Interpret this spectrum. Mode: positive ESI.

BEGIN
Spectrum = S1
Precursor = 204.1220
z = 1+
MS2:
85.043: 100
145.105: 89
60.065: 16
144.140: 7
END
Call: Composition C9H18NO4+; not identified further. A better scan would help confirm this. Some main peaks are unassigned, so the spectrum may be mixed. tR 2.0 min.

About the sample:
Organism: Homo sapiens
Acquired on: LTQ Orbitrap Velos (Thermo Scientific)
Run details: material: maternal plasma
Title: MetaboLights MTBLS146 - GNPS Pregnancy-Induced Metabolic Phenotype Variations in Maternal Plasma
Keywords: Homo sapiens
Repository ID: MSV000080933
